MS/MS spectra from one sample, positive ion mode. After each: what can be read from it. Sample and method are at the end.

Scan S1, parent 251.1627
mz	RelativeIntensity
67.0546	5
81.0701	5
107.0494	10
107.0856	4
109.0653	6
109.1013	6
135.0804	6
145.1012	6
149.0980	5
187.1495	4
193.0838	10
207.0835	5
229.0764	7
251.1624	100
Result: Best ion formula, uncertain: C13H24NaO3+. This scan alone may not settle the call. RT 3.5 min.
Peak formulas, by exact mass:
- 251.1624 = precursor
- 193.0838 = C9H14NaO3+ (loss of C4H10)
- 145.1012 = C11H13+
- 135.0804 = C9H11O+
- 109.1013 = C8H13+
- 109.0653 = C7H9O+
- 107.0856 = C8H11+
- 107.0494 = C7H7O+
- 81.0701 = C6H9+
- 67.0546 = C5H7+
Possible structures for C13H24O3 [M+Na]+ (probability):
- 26% menthyl lactate, CC1CCC(C(C)C)C(OC(=O)C(C)O)C1
- 6% CC1CCC(C(C)C)C2(C1)OCC(CO)O2
- 4% 3-[(2E)-3,7-dimethylocta-2,6-dienoxy]propane-1,2-diol, CC(C)=CCCC(C)=CCOCC(O)CO
- 64% other

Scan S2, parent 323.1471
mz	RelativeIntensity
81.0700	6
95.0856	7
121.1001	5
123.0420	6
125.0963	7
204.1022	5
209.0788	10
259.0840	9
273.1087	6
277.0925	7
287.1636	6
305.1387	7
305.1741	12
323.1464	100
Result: Best ion formula, uncertain: C15H24NaO6+. This scan alone may not settle the call. RT 3.6 min.

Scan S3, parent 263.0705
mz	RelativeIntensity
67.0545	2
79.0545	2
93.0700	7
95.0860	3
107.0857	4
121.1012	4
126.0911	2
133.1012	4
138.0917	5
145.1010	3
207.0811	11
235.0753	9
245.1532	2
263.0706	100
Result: Best ion formula, uncertain: C17H11O3+. This scan alone may not settle the call. RT 3.7 min.

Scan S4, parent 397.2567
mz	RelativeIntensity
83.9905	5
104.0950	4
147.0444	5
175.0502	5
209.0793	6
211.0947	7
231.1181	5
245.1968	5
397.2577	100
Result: Best ion formula, uncertain: C20H38NaO6+. This scan alone may not settle the call. RT 3.7 min.

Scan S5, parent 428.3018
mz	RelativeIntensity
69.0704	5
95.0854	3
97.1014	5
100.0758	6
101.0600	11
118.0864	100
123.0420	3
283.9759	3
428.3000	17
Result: Best ion formula, uncertain: C23H42NO6+. This scan alone may not settle the call. RT 3.8 min.
Peak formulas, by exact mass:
- 428.3000 = precursor
- 118.0864 = C5H12NO2+
- 101.0600 = C5H9O2+
- 100.0758 = C5H10NO+
- 97.1014 = C7H13+
- 69.0704 = C5H9+

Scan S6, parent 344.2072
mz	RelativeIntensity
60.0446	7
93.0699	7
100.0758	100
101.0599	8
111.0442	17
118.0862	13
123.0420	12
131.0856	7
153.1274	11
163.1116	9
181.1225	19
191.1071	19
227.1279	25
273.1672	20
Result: Ion C17H30NO6+, likely [M+H]+ of C17H29NO6; structure open. RT 3.4 min.
Peak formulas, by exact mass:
- 227.1279 = C12H19O4+
- 181.1225 = C11H17O2+
- 163.1116 = C11H15O+
- 153.1274 = C10H17O+
- 131.0856 = C10H11+
- 118.0862 = C5H12NO2+
- 111.0442 = C6H7O2+
- 101.0599 = C5H9O2+
- 100.0758 = C5H10NO+
- 93.0699 = C7H9+
- 60.0446 = C2H6NO+

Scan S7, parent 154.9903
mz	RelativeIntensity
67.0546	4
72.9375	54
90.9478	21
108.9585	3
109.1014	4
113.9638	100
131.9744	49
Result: Likely inorganic or metal-containing ion. RT 3.8 min.

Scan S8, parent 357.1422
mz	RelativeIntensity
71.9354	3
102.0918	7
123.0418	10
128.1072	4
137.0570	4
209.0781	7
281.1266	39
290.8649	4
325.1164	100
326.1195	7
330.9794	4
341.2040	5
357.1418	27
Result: Ion C17H22N2NaO5+, likely [M+Na]+ of C17H22N2O5; structure open. RT 3.6 min.
Peak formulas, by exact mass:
- 357.1418 = precursor
- 325.1164 = C16H18N2NaO4+ (loss of CH4O)
- 281.1266 = C15H18N2NaO2+ (loss of C2H4O3)
- 209.0781 = C9H14NaO4+
- 128.1072 = C7H14NO+
- 123.0418 = C5H8NaO2+
- 102.0918 = C5H12NO+

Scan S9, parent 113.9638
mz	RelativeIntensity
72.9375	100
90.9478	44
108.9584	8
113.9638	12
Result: Probably not a sample metabolite as such: iron adduct ion, FeC2H4NO+. RT 3.5 min.

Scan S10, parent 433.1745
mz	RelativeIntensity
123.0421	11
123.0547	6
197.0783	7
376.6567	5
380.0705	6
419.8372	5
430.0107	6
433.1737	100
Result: Best ion formula, uncertain: C23H26N2NaO5+. This scan alone may not settle the call. RT 3.6 min.
Peak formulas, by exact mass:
- 433.1737 = precursor
- 197.0783 = C8H14NaO4+
- 123.0547 = C6H7N2O+
- 123.0421 = C5H8NaO2+

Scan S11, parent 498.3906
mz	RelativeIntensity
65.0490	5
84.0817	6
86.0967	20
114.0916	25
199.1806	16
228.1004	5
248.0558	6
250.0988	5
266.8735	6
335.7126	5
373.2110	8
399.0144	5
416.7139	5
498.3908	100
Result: Best ion formula, uncertain: C27H52N3O5+. This scan alone may not settle the call. RT 3.8 min.
Peak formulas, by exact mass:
- 498.3908 = precursor
- 228.1004 = C11H16O5+•
- 199.1806 = C11H23N2O+
- 114.0916 = C6H12NO+
- 86.0967 = C5H12N+
- 84.0817 = C5H10N+

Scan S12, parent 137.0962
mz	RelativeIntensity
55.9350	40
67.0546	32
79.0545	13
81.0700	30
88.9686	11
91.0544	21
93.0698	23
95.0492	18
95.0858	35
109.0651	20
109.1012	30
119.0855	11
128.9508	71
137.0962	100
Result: Composition C9H13O+; not identified further. RT 3.5 min.
Peak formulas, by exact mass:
- 137.0962 = precursor
- 119.0855 = C9H11+ (loss of H2O)
- 109.1012 = C8H13+ (loss of CO)
- 109.0651 = C7H9O+ (loss of C2H4)
- 95.0858 = C7H11+ (loss of C2H2O)
- 95.0492 = C6H7O+ (loss of C3H6)
- 93.0698 = C7H9+ (loss of C2H4O)
- 91.0544 = C7H7+ (loss of C2H6O)
- 81.0700 = C6H9+ (loss of C3H4O)
- 79.0545 = C6H7+ (loss of C3H6O)
- 67.0546 = C5H7+ (loss of C4H6O)

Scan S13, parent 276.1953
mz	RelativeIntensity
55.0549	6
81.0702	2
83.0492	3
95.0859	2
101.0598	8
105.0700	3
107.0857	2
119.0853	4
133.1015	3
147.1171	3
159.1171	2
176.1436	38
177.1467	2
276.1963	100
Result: Best ion formula, uncertain: C17H26NO2+. This scan alone may not settle the call. RT 3.5 min.
Peak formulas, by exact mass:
- 276.1963 = precursor
- 176.1436 = C12H18N+
- 159.1171 = C12H15+
- 147.1171 = C11H15+
- 133.1015 = C10H13+
- 119.0853 = C9H11+
- 107.0857 = C8H11+
- 105.0700 = C8H9+
- 101.0598 = C5H9O2+
- 95.0859 = C7H11+
- 83.0492 = C5H7O+
- 81.0702 = C6H9+
- 55.0549 = C4H7+

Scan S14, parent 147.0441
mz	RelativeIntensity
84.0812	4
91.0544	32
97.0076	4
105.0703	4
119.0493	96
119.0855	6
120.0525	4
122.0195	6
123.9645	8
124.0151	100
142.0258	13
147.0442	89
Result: Composition C9H7O2+; not identified further. RT 3.8 min.
Peak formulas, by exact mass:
- 147.0442 = precursor
- 119.0493 = C8H7O+ (loss of CO)
- 91.0544 = C7H7+ (loss of C2O2)

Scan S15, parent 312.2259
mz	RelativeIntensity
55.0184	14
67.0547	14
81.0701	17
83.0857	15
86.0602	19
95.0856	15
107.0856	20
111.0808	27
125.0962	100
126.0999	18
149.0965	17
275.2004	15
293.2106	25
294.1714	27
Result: Best ion formula, uncertain: C18H31O4+. The selected precursor is its M+1 isotope peak. RT 3.7 min.

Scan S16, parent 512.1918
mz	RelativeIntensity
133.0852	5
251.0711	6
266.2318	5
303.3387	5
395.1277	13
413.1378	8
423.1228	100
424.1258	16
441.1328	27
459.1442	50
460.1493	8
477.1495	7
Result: Candidate ion formulas, none certain: C27H30NO9+ (66% of fragment height). If right, neutral C27H29NO9, [M+H]+. Assuming C27H30NO9+: fragments: 459.1442 C27H23O7+, 441.1328 C27H21O6+, 423.1228 C27H19O5+, 413.1378 C26H21O5+, 395.1277 C26H19O4+, 251.0711 C16H11O3+, 133.0852 C6H13O3+. RT 3.6 min.

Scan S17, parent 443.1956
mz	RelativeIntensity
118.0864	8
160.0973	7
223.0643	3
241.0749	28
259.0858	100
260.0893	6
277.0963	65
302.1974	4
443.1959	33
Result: Small ions: 160.0973 C7H14NO3+, 118.0864 C5H12NO2+. RT 3.7 min.

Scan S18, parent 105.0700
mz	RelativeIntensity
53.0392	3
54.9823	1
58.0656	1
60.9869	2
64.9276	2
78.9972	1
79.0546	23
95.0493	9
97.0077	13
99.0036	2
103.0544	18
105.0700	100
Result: Composition C8H9+; not identified further. This scan alone may not settle the call. RT 3.6 min.

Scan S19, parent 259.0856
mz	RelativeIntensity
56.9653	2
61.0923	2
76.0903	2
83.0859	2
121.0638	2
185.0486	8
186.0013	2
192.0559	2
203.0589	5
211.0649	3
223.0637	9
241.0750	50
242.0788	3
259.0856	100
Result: Likely metal adduct ion. RT 3.7 min.

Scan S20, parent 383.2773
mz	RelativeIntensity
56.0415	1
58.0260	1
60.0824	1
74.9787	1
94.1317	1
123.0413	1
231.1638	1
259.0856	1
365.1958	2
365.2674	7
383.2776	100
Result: Ion C20H40NaO5+, likely [M+Na]+ of C20H40O5; structure open. RT 3.6 min.

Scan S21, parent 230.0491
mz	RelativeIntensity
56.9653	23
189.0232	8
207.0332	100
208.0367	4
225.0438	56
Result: Likely siloxane background ion. RT 3.6 min.

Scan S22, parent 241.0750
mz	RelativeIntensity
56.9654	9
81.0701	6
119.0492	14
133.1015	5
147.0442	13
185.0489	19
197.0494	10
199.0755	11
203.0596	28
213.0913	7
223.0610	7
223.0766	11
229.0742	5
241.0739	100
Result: Probably not a sample metabolite as such: calcium adduct ion, CaC7H20NO3Cl+. RT 3.7 min.

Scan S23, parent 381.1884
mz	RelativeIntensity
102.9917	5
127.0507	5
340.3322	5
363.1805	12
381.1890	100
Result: Best ion formula, uncertain: C18H30NaO7+. This scan alone may not settle the call. RT 3.7 min.

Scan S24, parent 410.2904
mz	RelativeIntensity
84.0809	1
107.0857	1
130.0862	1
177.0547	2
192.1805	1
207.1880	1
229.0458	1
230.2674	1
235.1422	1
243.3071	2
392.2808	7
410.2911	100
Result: Best ion formula, uncertain: C23H40NO5+. RT 3.6 min.
Peak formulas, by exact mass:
- 410.2911 = precursor
- 392.2808 = C23H38NO4+ (loss of H2O)
- 177.0547 = C10H9O3+
- 130.0862 = C6H12NO2+
- 107.0857 = C8H11+
- 84.0809 = C5H10N+
Possible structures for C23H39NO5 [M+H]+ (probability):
- 12% CCCCCCNC(=O)CC1OC2OC3(C)CCC4C(C)CCC(C1C)C24OO3
- 5% CC(C)CCC(=O)C1(O)C(O)=C(C(CC(C)C)=NCCO)C(=O)C1CCC(C)C
- 83% other

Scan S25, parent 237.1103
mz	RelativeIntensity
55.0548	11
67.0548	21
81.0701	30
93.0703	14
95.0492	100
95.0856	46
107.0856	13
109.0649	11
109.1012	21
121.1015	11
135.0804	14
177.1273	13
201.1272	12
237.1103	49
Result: Best ion formula, uncertain: C11H18NaO4+. RT 3.6 min.
Peak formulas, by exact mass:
- 237.1103 = precursor
- 135.0804 = C9H11O+
- 121.1015 = C9H13+
- 109.1012 = C8H13+
- 109.0649 = C7H9O+
- 107.0856 = C8H11+
- 95.0856 = C7H11+
- 95.0492 = C6H7O+
- 93.0703 = C7H9+
- 81.0701 = C6H9+
- 67.0548 = C5H7+
- 55.0548 = C4H7+

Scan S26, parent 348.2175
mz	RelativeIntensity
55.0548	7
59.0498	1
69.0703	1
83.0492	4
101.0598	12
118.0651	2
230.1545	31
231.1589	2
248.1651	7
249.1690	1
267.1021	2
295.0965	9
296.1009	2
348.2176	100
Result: Best ion formula, uncertain: C20H30NO4+. RT 3.5 min.
Peak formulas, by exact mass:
- 348.2176 = precursor
- 248.1651 = C15H22NO2+
- 230.1545 = C15H20NO+
- 118.0651 = C8H8N+
- 101.0598 = C5H9O2+
- 83.0492 = C5H7O+
- 55.0548 = C4H7+
Possible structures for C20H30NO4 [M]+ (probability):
- 13% O=C(O)CCCCCCCC=Cc1cccc[n+]1CCCCC(=O)O (in silico)
- 4% O=C(O)CCCCCCCC=Cc1ccc[n+](CCCCC(=O)O)c1 (in silico)
- 83% other

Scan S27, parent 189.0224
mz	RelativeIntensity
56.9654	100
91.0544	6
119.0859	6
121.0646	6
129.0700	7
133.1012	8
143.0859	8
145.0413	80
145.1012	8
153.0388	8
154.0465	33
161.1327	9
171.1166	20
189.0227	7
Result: Small ions: 91.0544 C7H7+. RT 3.6 min.

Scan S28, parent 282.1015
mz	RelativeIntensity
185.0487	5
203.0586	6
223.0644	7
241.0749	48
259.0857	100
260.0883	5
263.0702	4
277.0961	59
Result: Likely metal adduct ion. RT 3.7 min.

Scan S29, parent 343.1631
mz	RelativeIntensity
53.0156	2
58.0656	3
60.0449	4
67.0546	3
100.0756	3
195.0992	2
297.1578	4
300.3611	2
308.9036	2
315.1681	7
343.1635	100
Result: Best ion formula, uncertain: C17H24N2NaO4+. RT 3.7 min.
Peak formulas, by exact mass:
- 343.1635 = precursor
- 315.1681 = C16H24N2NaO3+ (loss of CO)
- 297.1578 = C16H22N2NaO2+ (loss of CH2O2)
- 195.0992 = C9H16NaO3+
- 100.0756 = C5H10NO+
- 67.0546 = C5H7+
- 60.0449 = C2H6NO+
- 58.0656 = C3H8N+

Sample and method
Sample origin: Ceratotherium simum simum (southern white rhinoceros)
Acquired on: Q Exactive
Sex: female
Latitude and longitude as deposited: 32.88 N, 117.23 W
Material: feces
Health: healthy
Extract: methanol-water (1:1)
Method: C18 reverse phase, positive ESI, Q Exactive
Setting: zoo
Dataset: SD Zoo - Rhino fecal samples 2019
Keywords: Rhino, fecal
MassIVE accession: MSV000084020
